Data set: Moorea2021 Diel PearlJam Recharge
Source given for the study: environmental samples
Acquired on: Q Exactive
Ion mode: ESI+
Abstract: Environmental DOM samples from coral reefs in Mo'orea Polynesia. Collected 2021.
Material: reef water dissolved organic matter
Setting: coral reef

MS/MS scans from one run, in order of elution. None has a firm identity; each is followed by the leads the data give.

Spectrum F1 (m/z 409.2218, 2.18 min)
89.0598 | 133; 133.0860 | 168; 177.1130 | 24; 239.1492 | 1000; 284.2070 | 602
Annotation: By mass alone: 133.0860 C6H13O3+, 89.0598 C4H9O2+. Possible markers: 133.0860 (polyethylene glycol unit).

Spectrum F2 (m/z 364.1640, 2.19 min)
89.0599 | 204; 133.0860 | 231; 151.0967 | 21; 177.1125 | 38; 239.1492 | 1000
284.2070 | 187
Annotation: Ranked ion formulas (unconfirmed): C14H27N3O6P+ (score 0.31, explains 85%). Precursor loses SO3 to 284.2070. By mass alone: 133.0860 C6H13O3+, 89.0599 C4H9O2+. Possible markers: 133.0860 (polyethylene glycol unit), 89.0599 (polyethylene glycol unit).

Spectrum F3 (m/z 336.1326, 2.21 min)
89.0599 | 383 = C4H9O2+; 133.0861 | 333 = C6H13O3+; 151.0969 | 35; 177.1124 | 53 = C8H17O4+; 195.1230 | 21
239.1492 | 1000 = C10H23O6+
Annotation: Tentatively O=S(=O)(O)OCCOCCOCCOCCOCCO (C10H22O9S, [M+NH4]+). (p = 0.69).
Structure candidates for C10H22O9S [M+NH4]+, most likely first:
- O=S(=O)(O)OCCOCCOCCOCCOCCO, p=0.69
- other, p=0.31

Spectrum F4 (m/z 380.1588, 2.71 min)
89.0598 | 521 = C4H9O2+; 133.0860 | 392 = C6H13O3+; 177.1123 | 133 = C8H17O4+; 195.1226 | 32; 239.1493 | 33
283.1754 | 1000 = C12H27O7+; 300.2014 | 31
Annotation: Tentatively O=S(=O)(O)OCCOCCOCCOCCOCCOCCO (C12H26O10S, [M+NH4]+). Class: Organic sulfuric acids and derivatives. (p = 0.63).
Structure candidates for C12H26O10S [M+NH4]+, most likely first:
- O=S(=O)(O)OCCOCCOCCOCCOCCOCCO, p=0.63
- other, p=0.37

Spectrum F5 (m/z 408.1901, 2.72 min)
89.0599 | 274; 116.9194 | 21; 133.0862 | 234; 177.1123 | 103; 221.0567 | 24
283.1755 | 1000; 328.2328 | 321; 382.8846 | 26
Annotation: Precursor loses SO3 to 328.2328. By mass alone: 133.0862 C6H13O3+, 89.0599 C4H9O2+. Possible markers: 133.0862 (polyethylene glycol unit), 89.0599 (polyethylene glycol unit).

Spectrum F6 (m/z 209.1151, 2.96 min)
80.9481 | 56; 82.0656 | 59; 82.9455 | 56; 83.0857 | 109 = C6H11+; 84.9599 | 61
89.0599 | 641 = C4H9O2+; 100.1122 | 440; 103.0755 | 1000 = C5H11O2+; 110.0601 | 72; 123.0803 | 47 = C8H11O+
127.0861 | 45; 133.0863 | 296 = C6H13O3+; 139.0866 | 108; 148.1119 | 48; 149.0966 | 190 = C10H13O+
151.0757 | 63; 166.1227 | 58; 209.1144 | 321 = precursor
Annotation: Tentative composition C10H18NaO3+. This spectrum alone may not be enough to confirm it. (p = 0.74)

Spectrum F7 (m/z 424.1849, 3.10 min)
89.0599 | 650 = C4H9O2+; 133.0860 | 567 = C6H13O3+; 177.1123 | 152 = C8H17O4+; 221.1384 | 29; 239.1493 | 32
283.1754 | 34; 327.2017 | 1000 = C14H31O8+; 344.2284 | 86
Annotation: Tentatively O=S(=O)(O)OCCOCCOCCOCCOCCOCCOCCO (C14H30O11S, [M+NH4]+). (p = 0.69).
Structure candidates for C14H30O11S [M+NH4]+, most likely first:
- O=S(=O)(O)OCCOCCOCCOCCOCCOCCOCCO, p=0.69
- other, p=0.31

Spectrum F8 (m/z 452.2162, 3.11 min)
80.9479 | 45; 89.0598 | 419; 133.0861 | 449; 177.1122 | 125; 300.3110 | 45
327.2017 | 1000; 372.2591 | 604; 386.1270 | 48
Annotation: Precursor loses SO3 to 372.2591. By mass alone: 133.0861 C6H13O3+, 89.0598 C4H9O2+. Possible markers: 133.0861 (polyethylene glycol unit), 89.0598 (polyethylene glycol unit).

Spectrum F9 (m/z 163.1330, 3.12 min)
80.9455 | 38; 84.9600 | 78; 89.0597 | 150 = C4H9O2+; 91.0755 | 1000 = C4H11O2+; 95.0496 | 45
101.0598 | 399 = C5H9O2+; 105.0337 | 612; 110.0606 | 44; 116.9662 | 48; 117.0697 | 43
122.0602 | 69; 133.0290 | 36; 135.0441 | 63; 139.9823 | 212; 140.0299 | 143
144.0323 | 33; 145.0398 | 96; 145.0650 | 48
Annotation: Ion C8H19O3+, likely [M+H]+ of C8H18O3; structure open. Class: Organooxygen compounds. (p = 0.84)

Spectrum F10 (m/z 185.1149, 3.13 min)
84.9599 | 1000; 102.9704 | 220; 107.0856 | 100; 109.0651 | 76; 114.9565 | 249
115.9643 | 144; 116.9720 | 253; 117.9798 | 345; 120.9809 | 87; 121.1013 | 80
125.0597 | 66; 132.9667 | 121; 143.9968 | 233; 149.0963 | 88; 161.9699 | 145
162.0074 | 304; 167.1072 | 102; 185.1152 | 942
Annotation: Composition C8H18NaO3+; not identified further. Another ion of the same compound would help confirm this. Much of the strong signal is not assigned to this ion.

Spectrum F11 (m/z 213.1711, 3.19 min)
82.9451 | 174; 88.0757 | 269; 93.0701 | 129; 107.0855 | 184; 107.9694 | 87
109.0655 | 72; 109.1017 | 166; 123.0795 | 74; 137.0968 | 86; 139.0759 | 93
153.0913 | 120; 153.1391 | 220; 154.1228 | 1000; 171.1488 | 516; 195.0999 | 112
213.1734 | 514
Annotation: By mass alone: 154.1228 C9H16NO+, 153.1391 C9H17N2+, 88.0757 C4H10NO+.

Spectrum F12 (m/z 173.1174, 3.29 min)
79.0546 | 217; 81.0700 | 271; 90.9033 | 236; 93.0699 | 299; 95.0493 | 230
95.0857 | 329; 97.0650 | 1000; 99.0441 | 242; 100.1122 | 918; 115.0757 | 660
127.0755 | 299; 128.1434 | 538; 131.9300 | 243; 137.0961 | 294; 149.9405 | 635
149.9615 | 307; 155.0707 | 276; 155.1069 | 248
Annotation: Precursor loses H2O to 155.1069, 2 H2O to 137.0961, C2H6O to 127.0755. By mass alone: 155.1069 C9H15O2+, 127.0755 C7H11O2+, 115.0757 C6H11O2+, 100.1122 C6H14N+, 99.0441 C5H7O2+, 97.0650 C6H9O+, 95.0857 C7H11+, 81.0700 C6H9+.

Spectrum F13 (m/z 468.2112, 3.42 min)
87.0442 | 34; 89.0598 | 846 = C4H9O2+; 133.0860 | 664 = C6H13O3+; 177.1123 | 212 = C8H17O4+; 221.1386 | 32
283.1753 | 54 = C12H27O7+; 327.2017 | 40; 371.2279 | 1000 = C16H35O9+; 388.2544 | 133
Annotation: Tentatively O=S(=O)(O)OCCOCCOCCOCCOCCOCCOCCOCCO (C16H34O12S, [M+NH4]+). Class: Organic sulfuric acids and derivatives. (p = 0.66).
Structure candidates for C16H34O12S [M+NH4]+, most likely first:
- O=S(=O)(O)OCCOCCOCCOCCOCCOCCOCCOCCO, p=0.66
- other, p=0.34

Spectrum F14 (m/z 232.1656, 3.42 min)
95.0857 | 195 = C7H11+; 97.1012 | 32; 99.0440 | 35; 123.0807 | 106 = C8H11O+; 140.1071 | 214 = C8H14NO+
141.0910 | 49 = C8H13O2+; 158.1178 | 728 = C8H16NO2+; 159.1017 | 28; 197.1177 | 21; 200.1395 | 1000 = C9H18N3O2+
208.9547 | 40; 232.1672 | 22 = precursor
Annotation: Ion C10H22N3O3+, likely [M+H]+ of C10H21N3O3; structure open. This scan alone may not settle the call. (p = 0.85)

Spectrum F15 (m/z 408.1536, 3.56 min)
89.0599 | 240 = C4H9O2+; 103.0391 | 22; 117.0547 | 1000 = C5H9O3+; 131.0709 | 27; 133.0861 | 183 = C6H13O3+
161.0809 | 75 = C7H13O4+; 177.1124 | 60 = C8H17O4+; 223.1181 | 28; 311.1704 | 606 = C13H27O8+; 328.1961 | 65 = C13H30NO8+
Annotation: Ion C13H30NO11S+, likely [M+NH4]+ of C13H26O11S; structure open. (p = 0.89).
Structure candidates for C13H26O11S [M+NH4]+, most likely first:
- COC(=O)COCCOCCOCCOCCOCCOS(=O)(=O)O (in silico), p=0.19
- other, p=0.81

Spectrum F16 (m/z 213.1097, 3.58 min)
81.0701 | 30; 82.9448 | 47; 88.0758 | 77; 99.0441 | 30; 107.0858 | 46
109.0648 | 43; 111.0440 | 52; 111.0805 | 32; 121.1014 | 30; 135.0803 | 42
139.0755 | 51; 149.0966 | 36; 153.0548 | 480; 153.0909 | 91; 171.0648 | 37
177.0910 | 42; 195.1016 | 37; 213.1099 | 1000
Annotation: Composition C9H18NaO4+; not identified further. Another ion of the same compound would help confirm this.

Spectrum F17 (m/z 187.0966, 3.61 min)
93.0701 | 23; 99.0441 | 1000 = C5H7O2+; 105.9349 | 23; 107.0856 | 433 = C8H11+; 109.0648 | 23
109.1013 | 32; 119.9754 | 24; 123.1167 | 22; 128.9509 | 20; 151.1119 | 192
163.9402 | 47; 169.1223 | 42
Annotation: Tentative composition C9H15O4+. May be an in-source fragment. (p = 0.85)

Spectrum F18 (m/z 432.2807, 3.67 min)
87.0442 | 58 = C4H7O2+; 89.0598 | 1000 = C4H9O2+; 131.0704 | 22; 133.0860 | 678 = C6H13O3+; 177.1123 | 165 = C8H17O4+
221.1385 | 27; 327.2016 | 20; 415.2541 | 192 = C18H39O10+
Annotation: Likely Nonaethylene glycol, OCCOCCOCCOCCOCCOCCOCCOCCOCCO (C18H38O10, [M+NH4]+). Class: Organooxygen compounds. (p = 0.88).
Structure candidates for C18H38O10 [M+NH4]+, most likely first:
- Nonaethylene glycol, OCCOCCOCCOCCOCCOCCOCCOCCOCCO, p=0.88
- other, p=0.12

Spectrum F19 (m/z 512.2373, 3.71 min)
87.0443 | 66 = C4H7O2+; 89.0599 | 1000 = C4H9O2+; 131.0703 | 29; 133.0861 | 828 = C6H13O3+; 177.1124 | 203 = C8H17O4+
221.1384 | 35; 283.1758 | 34; 327.2018 | 41 = C14H31O8+; 371.2274 | 39; 415.2542 | 927 = C18H39O10+
432.2814 | 150
Annotation: Likely O=S(=O)(O)OCCOCCOCCOCCOCCOCCOCCOCCOCCO (C18H38O13S, [M+NH4]+). Class: Organic sulfuric acids and derivatives. (p = 0.72).
Structure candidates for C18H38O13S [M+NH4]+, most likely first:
- O=S(=O)(O)OCCOCCOCCOCCOCCOCCOCCOCCOCCO, p=0.72
- other, p=0.28

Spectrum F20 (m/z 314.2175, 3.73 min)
76.9614 | 59; 87.0442 | 59 = C4H7O2+; 89.0598 | 754 = C4H9O2+; 103.0389 | 45 = C4H7O3+; 103.0756 | 1000 = C5H11O2+
133.0862 | 502 = C6H13O3+; 147.1016 | 431 = C7H15O3+; 177.1125 | 136; 209.1395 | 56 = C9H21O5+; 224.2860 | 55
280.7163 | 50; 297.1912 | 528 = C13H29O7+
Annotation: Likely hexaethylene glycol monomethyl ether, COCCOCCOCCOCCOCCOCCO (C13H28O7, [M+NH4]+). Class: Organooxygen compounds. (p = 0.80).
Structure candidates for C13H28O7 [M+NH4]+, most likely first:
- hexaethylene glycol monomethyl ether, COCCOCCOCCOCCOCCOCCO, p=0.80
- other, p=0.20

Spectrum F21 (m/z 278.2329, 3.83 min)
80.9481 | 66; 93.0699 | 64 = C7H9+; 107.0856 | 1000 = C8H11+; 109.9906 | 25; 115.0755 | 33
117.0548 | 35; 123.1171 | 251 = C9H15+; 125.0961 | 125 = C8H13O+; 133.1011 | 165 = C10H13+; 151.1118 | 444 = C10H15O+
165.1274 | 34; 169.1224 | 1000; 183.1018 | 59; 191.0370 | 27; 196.1697 | 76 = C12H22NO+
214.1800 | 81 = C12H24NO2+; 224.8583 | 26
Annotation: Tentative composition C14H32NO4+. (p = 0.64)

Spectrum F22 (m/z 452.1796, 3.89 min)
87.0441 | 22; 89.0599 | 255 = C4H9O2+; 117.0548 | 1000 = C5H9O3+; 133.0861 | 245 = C6H13O3+; 161.0811 | 112 = C7H13O4+
177.1125 | 63 = C8H17O4+; 249.1334 | 28; 355.1970 | 539 = C15H31O9+; 372.2238 | 125 = C15H34NO9+
Annotation: Ion C15H34NO12S+, likely [M+NH4]+ of C15H30O12S; structure open. Class: Organic sulfuric acids and derivatives. (p = 0.80).
Structure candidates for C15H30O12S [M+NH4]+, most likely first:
- COC(=O)COCCOCCOCCOCCOCCOCCOS(=O)(=O)O (in silico), p=0.16
- other, p=0.84

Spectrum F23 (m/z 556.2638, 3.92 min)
87.0443 | 66 = C4H7O2+; 89.0599 | 1000 = C4H9O2+; 131.0702 | 30; 133.0860 | 758 = C6H13O3+; 177.1123 | 224 = C8H17O4+
221.1385 | 51 = C10H21O5+; 283.1758 | 30; 371.2290 | 30; 415.2542 | 31; 459.2804 | 647 = C20H43O11+
476.3070 | 167
Annotation: Tentatively O=S(=O)(O)OCCOCCOCCOCCOCCOCCOCCOCCOCCOCCO (C20H42O14S, [M+NH4]+). Class: Organic sulfuric acids and derivatives. (p = 0.65).
Structure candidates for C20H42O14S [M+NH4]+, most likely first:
- O=S(=O)(O)OCCOCCOCCOCCOCCOCCOCCOCCOCCOCCO, p=0.65
- other, p=0.35

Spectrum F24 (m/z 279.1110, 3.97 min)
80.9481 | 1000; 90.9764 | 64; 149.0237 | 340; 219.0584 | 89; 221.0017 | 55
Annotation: Tentative composition C12H20KN2O3+. Another ion of the same compound would help confirm this. Much of the strong signal is not assigned to this ion.

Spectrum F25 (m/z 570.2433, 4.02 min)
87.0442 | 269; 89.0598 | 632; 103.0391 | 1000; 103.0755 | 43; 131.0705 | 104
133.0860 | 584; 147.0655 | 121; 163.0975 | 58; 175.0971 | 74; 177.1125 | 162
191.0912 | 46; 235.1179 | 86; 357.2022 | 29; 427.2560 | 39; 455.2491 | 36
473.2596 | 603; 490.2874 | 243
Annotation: Precursor loses SO3 to 490.2874. By mass alone: 163.0975 C8H11N4+, 147.0655 C6H11O4+, 133.0860 C6H13O3+, 131.0705 C6H11O3+, 103.0391 C4H7O3+, 89.0598 C4H9O2+, 87.0442 C4H7O2+. Possible markers: 133.0860 (polyethylene glycol unit), 89.0598 (polyethylene glycol unit).
